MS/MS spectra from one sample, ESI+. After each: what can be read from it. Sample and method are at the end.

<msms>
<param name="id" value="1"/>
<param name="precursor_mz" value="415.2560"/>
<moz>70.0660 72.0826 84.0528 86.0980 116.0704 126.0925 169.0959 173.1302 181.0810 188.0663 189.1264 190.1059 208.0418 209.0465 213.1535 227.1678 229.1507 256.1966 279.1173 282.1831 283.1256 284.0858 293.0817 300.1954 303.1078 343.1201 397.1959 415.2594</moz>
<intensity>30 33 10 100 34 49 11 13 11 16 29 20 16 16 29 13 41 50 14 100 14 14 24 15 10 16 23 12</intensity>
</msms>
Small ions: 126.0925 C7H12NO+, 116.0704 C5H10NO2+, 70.0660 C4H8N+. Often a marker: 70.0660 (proline immonium); isomers are possible. It comes off at 10.6 min.

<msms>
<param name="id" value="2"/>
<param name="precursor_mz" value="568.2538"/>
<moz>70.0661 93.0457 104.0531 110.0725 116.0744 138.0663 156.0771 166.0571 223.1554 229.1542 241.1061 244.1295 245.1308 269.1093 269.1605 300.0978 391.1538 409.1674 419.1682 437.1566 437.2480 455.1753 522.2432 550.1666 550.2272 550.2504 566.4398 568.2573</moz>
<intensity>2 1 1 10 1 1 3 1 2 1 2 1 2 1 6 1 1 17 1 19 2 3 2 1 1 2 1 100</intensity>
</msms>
Tentative composition C24H38N7O7S+. (p = 0.57). It comes off at 10.6 min.
Chance of each structure for C24H37N7O7S [M+H]+: CSCCC(NC(=O)CNC(=O)C1CCC(=O)N1)C(=O)NC(Cc1cnc[nH]1)C(=O)NC(CC(C)C)C(=O)O (in silico): 11% | none of these: 89%

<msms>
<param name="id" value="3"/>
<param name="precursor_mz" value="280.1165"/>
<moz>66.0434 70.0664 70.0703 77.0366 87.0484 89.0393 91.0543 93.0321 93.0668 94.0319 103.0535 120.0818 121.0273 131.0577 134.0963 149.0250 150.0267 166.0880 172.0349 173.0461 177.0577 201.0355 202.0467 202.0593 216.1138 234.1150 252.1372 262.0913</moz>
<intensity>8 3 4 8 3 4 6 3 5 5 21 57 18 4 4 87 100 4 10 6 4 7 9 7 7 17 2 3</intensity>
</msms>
Main product ions: 121.0273 C7H5O2+, 120.0818 C8H10N+, 103.0535 C8H7+, 91.0543 C7H7+, 89.0393 C7H5+. Tentative composition C14H18NO5+. (p = 0.60). It comes off at 10.6 min.

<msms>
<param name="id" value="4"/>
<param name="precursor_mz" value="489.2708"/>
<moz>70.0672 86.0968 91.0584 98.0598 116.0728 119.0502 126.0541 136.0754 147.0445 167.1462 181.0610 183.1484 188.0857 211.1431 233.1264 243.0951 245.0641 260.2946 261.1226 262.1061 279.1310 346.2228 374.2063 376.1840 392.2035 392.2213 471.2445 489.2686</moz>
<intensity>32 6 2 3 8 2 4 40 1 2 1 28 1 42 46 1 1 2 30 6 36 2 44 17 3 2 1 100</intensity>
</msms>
[M+H]+ of C25H36N4O6; a weak lead is CC(C)CC(N)C(=O)N1CCCC1C(=O)NC(Cc1ccc(O)cc1)C(=O)N1CCCC1C(=O)O or something close to it. Likely class: Polypeptides. (p = 0.66). It comes off at 10.6 min.
Chance of each structure for C25H36N4O6 [M+H]+: CC(C)CC(N)C(=O)N1CCCC1C(=O)NC(Cc1ccc(O)cc1)C(=O)N1CCCC1C(=O)O: 66% | CCC(C)C(N)C(=O)N1CCCC1C(=O)NC(Cc1ccc(O)cc1)C(=O)N1CCCC1C(=O)O (in silico): 4% | none of these: 30%

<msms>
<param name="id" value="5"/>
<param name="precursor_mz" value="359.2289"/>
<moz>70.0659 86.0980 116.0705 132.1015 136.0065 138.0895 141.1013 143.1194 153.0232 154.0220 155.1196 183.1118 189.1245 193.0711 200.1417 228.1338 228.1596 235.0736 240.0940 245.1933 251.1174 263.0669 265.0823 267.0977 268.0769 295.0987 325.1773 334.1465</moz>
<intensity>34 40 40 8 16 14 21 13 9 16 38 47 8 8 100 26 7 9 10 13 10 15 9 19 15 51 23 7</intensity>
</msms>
[M+H]+ of C16H30N4O5; a weak lead is Leu-Asn-Ile, CCC(C)C(NC(=O)C(CC(N)=O)NC(=O)C(N)CC(C)C)C(=O)O or something close to it. This scan alone may not settle the call. (p = 0.51). It comes off at 10.6 min.
Chance of each structure for C16H30N4O5 [M+H]+: Leu-Asn-Ile, CCC(C)C(NC(=O)C(CC(N)=O)NC(=O)C(N)CC(C)C)C(=O)O: 16% | Ile-Asn-Ile, CCC(C)C(N)C(=O)NC(CC(N)=O)C(=O)NC(C(=O)O)C(C)CC: 11% | Ile-Asn-Leu, CCC(C)C(N)C(=O)NC(CC(N)=O)C(=O)NC(CC(C)C)C(=O)O: 6% | Leu-Asn-Leu, CC(C)CC(N)C(=O)NC(CC(N)=O)C(=O)NC(CC(C)C)C(=O)O: 5% | none of these: 62%

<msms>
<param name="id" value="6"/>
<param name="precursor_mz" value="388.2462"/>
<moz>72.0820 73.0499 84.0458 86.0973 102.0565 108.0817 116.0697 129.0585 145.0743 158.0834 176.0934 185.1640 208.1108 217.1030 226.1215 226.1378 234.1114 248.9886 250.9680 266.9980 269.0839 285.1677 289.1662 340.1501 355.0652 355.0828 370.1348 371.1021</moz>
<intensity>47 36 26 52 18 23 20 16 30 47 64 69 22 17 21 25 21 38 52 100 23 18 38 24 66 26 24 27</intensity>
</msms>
Small ions: 116.0697 C5H10NO2+, 108.0817 C7H10N+, 86.0973 C5H12N+, 72.0820 C4H10N+. Often a marker: 86.0973 (leucine or isoleucine immonium); isomers are possible. It comes off at 10.6 min.

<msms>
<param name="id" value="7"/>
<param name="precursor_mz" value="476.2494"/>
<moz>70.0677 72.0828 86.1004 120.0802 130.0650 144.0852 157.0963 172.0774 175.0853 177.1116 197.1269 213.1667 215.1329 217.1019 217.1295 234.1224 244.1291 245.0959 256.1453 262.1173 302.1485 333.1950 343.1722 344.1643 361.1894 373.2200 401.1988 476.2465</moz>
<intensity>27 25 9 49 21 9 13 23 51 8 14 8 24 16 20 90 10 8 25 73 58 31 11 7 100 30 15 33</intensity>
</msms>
Main product ions: 302.1485 C16H20N3O3+, 262.1173 C13H16N3O3+, 234.1224 C12H16N3O2+, 120.0802 C8H10N+. Tentative composition C23H34N5O6+. (p = 0.71). It comes off at 10.6 min.
Chance of each structure for C23H33N5O6 [M+H]+: CC(C)C(NC(=O)C(Cc1ccccc1)NC(=O)C(N)CC(N)=O)C(=O)N1CCCC1C(=O)O (in silico): 8% | CC(C)C(NC(=O)C(CC(N)=O)NC(=O)C(N)Cc1ccccc1)C(=O)N1CCCC1C(=O)O (in silico): 3% | none of these: 89%

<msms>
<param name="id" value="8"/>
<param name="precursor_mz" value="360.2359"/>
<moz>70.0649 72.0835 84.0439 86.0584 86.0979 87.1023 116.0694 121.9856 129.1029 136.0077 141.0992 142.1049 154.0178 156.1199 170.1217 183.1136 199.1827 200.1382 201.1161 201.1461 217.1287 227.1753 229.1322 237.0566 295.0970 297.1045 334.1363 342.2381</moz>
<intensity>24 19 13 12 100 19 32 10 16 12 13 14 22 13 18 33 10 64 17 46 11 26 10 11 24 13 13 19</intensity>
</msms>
Tentative composition C18H34NO6+. This spectrum alone may not be enough to confirm it. Some main peaks are unassigned, so the spectrum may be mixed. It comes off at 10.6 min.

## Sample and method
Source given for the study: vinegar
Instrument: Agilent 5977B,  TripleTOF5600
Run details: material: commercial vinegar
Data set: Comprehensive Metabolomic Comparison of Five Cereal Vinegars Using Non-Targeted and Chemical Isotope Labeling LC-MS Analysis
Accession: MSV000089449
